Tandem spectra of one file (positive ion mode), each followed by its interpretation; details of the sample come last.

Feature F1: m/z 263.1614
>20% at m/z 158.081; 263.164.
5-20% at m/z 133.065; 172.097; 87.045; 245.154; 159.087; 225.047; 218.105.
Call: Best ion formula, uncertain: C11H23N2O5+. A better scan would help confirm this. Estimated probability 0.58. RT = 4.1 min.
Peak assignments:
  263.164 C11H23N2O5+ precursor
  172.097 C8H14NO3+ loss of C3H9NO2
  158.081 C7H12NO3+
  133.065 C9H9O+
  87.045 C4H7O2+

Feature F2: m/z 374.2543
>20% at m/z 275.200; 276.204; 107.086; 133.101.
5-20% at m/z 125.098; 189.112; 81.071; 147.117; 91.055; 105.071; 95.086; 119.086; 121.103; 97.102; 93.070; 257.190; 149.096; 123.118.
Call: By mass alone: 149.096 C10H13O+, 147.117 C11H15+, 133.101 C10H13+, 119.086 C9H11+, 107.086 C8H11+, 97.102 C7H13+, 95.086 C7H11+, 93.070 C7H9+, 91.055 C7H7+, 81.071 C6H9+. Ranked ion formulas (unconfirmed): C19H36NO6+ (score 0.50, explains 69%). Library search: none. RT = 4.1 min

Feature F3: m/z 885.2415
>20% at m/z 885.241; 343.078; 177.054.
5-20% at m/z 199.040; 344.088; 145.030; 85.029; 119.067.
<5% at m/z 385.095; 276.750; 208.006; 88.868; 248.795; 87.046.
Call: Tentatively COc1cc(C=CC(=O)OCC2OC(COC(C)=O)(OC3OC(COC(C)=O)C(O)C(OC(C)=O)C3OC(C)=O)C(OC(=O)C=Cc3ccc(O)c(OC)c3)C2O)ccc1O or a related isomer (C40H46O21, [M+Na]+). Class: Carboxylic acids and derivatives. Estimated probability 0.53. RT = 4.2 min.
Possible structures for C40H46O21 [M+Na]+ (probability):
  COc1cc(C=CC(=O)OCC2OC(COC(C)=O)(OC3OC(COC(C)=O)C(OC(C)=O)C(O)C3OC(C)=O)C(OC(=O)C=Cc3ccc(O)c(OC)c3)C2O)ccc1O: 30%
  COc1cc(C=CC(=O)OCC2OC(COC(C)=O)(OC3OC(COC(C)=O)C(O)C(OC(C)=O)C3OC(C)=O)C(OC(=O)C=Cc3ccc(O)c(OC)c3)C2O)ccc1O: 19%
  COc1cc(C=CC(=O)OCC2OC(COC(C)=O)(OC3OC(COC(C)=O)C(OC(C)=O)C(OC(C)=O)C3O)C(OC(=O)C=Cc3ccc(O)c(OC)c3)C2O)ccc1O: 12%
  COc1cc(C=CC(=O)OCC2OC(CO)(OC3OC(COC(C)=O)C(OC(C)=O)C(OC(C)=O)C3OC(C)=O)C(OC(=O)C=Cc3ccc(O)c(OC)c3)C2O)ccc1O: 6%
  something else: 33%
Peak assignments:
  885.241 C40H46NaO21+ precursor
  385.095 C11H22NaO13+
  344.088 C16H17NaO7+•
  343.078 C16H16NaO7+
  199.040 C12H7O3+
  177.054 C10H9O3+
  85.029 C4H5O2+

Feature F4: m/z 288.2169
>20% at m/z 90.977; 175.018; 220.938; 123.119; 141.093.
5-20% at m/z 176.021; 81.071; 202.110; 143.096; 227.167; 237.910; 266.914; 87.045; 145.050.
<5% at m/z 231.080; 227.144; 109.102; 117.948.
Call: Best ion formula, uncertain: C15H30NO4+. Some main peaks are unassigned, so the spectrum may be mixed. RT = 4.0 min

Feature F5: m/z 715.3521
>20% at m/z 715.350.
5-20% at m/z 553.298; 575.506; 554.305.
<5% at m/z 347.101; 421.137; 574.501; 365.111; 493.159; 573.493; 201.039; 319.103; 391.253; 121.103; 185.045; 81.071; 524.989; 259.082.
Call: Best ion formula, uncertain: C33H56NaO15+. This ion alone may not settle the call. RT = 4.0 min

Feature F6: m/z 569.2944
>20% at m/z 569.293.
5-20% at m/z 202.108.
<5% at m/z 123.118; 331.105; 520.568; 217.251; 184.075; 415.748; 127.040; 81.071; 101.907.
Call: Best ion formula, uncertain: C27H46NaO11+. This ion alone may not settle the call. RT = 4.1 min

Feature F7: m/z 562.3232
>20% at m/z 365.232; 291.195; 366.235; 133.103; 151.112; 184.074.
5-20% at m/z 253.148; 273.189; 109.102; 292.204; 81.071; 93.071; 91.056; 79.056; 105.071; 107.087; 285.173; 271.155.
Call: Best ion formula, uncertain: C27H48NO11+. Estimated probability 0.77. RT = 4.2 min.
Peak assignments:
  365.232 C21H33O5+
  292.204 C18H28O3+•
  291.195 C18H27O3+
  271.155 C14H23O5+
  253.148 C17H19NO+•
  184.074 C9H12O4+•
  151.112 C10H15O+
  109.102 C8H13+
  107.087 C8H11+

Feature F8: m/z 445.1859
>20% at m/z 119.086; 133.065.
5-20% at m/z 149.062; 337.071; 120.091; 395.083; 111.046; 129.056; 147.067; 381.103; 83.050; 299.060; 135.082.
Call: By mass alone: 147.067 C7H7N4+, 119.086 C9H11+. Formula: undetermined. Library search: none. RT = 4.1 min

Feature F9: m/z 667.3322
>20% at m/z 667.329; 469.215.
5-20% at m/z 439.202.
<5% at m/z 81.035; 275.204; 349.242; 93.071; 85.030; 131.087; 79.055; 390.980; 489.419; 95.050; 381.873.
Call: Best ion formula, uncertain: C32H52NaO13+. This ion alone may not settle the call. RT = 4.1 min

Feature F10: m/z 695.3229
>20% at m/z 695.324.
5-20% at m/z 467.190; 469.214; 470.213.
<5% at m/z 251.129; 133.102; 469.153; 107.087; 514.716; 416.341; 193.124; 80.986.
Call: Best ion formula, uncertain: C33H52NaO14+. This ion alone may not settle the call. Estimated probability 0.67. RT = 4.0 min.
Peak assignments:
  695.324 C33H52NaO14+ precursor
  470.213 C21H35NaO10+•
  469.153 C16H30NaO14+
  467.190 C21H32NaO10+
  251.129 C14H19O4+
  133.102 C10H13+

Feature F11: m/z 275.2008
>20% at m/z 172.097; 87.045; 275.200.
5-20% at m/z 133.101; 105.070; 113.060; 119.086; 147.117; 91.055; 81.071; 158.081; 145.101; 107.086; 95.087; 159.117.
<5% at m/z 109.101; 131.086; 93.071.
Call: Ion formula C18H27O2+; adduct and structure open. Estimated probability 1.00. RT = 4.1 min.
Peak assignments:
  275.200 C18H27O2+ precursor
  159.117 C12H15+
  147.117 C11H15+
  145.101 C11H13+
  133.101 C10H13+
  131.086 C10H11+
  119.086 C9H11+
  113.060 C6H9O2+
  109.101 C8H13+
  107.086 C8H11+
  105.070 C8H9+
  91.055 C7H7+
  87.045 C4H7O2+

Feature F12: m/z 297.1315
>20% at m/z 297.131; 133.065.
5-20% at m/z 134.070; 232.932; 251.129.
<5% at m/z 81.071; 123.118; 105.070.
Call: By mass alone: 123.118 C9H15+. Formula: undetermined. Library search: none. RT = 4.1 min

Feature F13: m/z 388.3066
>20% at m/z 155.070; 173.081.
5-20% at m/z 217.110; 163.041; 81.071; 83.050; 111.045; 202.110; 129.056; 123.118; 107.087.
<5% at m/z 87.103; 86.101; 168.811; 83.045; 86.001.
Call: Best ion formula, uncertain: C21H42NO5+. A better scan would help confirm this. Estimated probability 0.80. RT = 4.1 min.
Peak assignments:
  173.081 C8H13O4+
  155.070 C8H11O3+
  123.118 C9H15+
  83.050 C5H7O+
  81.071 C6H9+

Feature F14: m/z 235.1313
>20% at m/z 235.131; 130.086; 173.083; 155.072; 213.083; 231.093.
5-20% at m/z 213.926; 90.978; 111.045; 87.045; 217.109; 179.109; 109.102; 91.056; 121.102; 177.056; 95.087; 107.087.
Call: Ion formula C12H20NaO3+; adduct and structure open. This ion alone may not settle the call. RT = 4.2 min

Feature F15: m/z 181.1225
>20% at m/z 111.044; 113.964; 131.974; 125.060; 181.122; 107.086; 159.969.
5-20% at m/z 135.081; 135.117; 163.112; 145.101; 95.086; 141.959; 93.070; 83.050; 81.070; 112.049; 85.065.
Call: Ion C11H17O2+, likely [M+H]+ of C11H16O2; structure open. Estimated probability 0.76. RT = 4.0 min.
Peak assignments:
  181.122 C11H17O2+ precursor
  163.112 C11H15O+ loss of H2O
  145.101 C11H13+ loss of 2 H2O
  135.117 C10H15+ loss of CH2O2
  135.081 C9H11O+ loss of C2H6O
  125.060 C7H9O2+ loss of C4H8
  111.044 C6H7O2+ loss of C5H10
  107.086 C8H11+ loss of C3H6O2
  95.086 C7H11+ loss of C4H6O2
  93.070 C7H9+ loss of C4H8O2
  85.065 C5H9O+ loss of C6H8O
  83.050 C5H7O+ loss of C6H10O
  81.070 C6H9+

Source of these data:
Species: Zea mays
Mass spectrometer: Q-Exactive
Health: healthy
Method: Q-Exactive LC-MS/MS
Dataset: 3D-Maize I
Accession: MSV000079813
